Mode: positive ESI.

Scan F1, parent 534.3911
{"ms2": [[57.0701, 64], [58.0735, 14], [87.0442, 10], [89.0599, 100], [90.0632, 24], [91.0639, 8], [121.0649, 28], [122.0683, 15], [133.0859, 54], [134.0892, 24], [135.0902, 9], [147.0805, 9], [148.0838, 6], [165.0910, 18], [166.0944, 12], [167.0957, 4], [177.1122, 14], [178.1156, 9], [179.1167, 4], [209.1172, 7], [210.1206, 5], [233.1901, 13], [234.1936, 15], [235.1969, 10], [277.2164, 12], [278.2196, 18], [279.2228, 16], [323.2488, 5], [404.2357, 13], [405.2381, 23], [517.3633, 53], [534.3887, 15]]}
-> Mass differences fit NH3 to 517.3633. Ion formula probably C28H54NO8+. What was isolated is the M+2 isotope of that ion. Elutes at 8.3 min.

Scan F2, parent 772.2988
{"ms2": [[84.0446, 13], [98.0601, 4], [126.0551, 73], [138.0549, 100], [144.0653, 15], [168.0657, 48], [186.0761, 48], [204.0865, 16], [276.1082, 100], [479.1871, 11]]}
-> Ion C30H50N3O20+, likely [M+H]+ of C30H49N3O20; structure open. Class: Organooxygen compounds. Elutes at 2.4 min.
Chance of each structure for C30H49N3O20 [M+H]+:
CC(=O)NC1C(OC2C(CO)OC(O)C(NC(C)=O)C2OC(C)C(=O)O)OC(CO)C(OC2OC(CO)C(O)C(OC(C)C(=O)O)C2NC(C)=O)C1O (47%)
CC(=O)NC1C(OC2C(CO)OC(OC3C(CO)OC(O)C(NC(C)=O)C3OC(C)C(=O)O)C(NC(C)=O)C2OC(C)C(=O)O)OC(CO)C(O)C1O (in silico) (4%)
not listed (49%)

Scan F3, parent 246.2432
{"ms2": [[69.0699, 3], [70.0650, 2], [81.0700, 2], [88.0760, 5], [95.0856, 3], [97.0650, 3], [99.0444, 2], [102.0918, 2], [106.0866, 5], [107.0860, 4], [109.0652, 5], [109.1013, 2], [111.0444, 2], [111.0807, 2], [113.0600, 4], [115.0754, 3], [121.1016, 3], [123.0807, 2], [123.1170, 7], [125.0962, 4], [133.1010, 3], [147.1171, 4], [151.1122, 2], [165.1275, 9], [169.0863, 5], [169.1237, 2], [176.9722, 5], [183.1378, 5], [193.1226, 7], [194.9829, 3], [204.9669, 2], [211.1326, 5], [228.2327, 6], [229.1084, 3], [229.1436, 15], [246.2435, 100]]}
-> Mass differences fit H2O to 228.2327. Ion formula probably C14H32NO2+. Elutes at 4.8 min.

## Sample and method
Study organism: Cyanobacteria
MS platform: Q Exactive
Preparation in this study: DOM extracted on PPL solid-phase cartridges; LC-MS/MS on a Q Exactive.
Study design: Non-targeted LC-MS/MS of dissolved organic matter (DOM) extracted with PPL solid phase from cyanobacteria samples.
Material: dissolved organic matter PPL extract
Extract: PPL solid phase extraction
Study: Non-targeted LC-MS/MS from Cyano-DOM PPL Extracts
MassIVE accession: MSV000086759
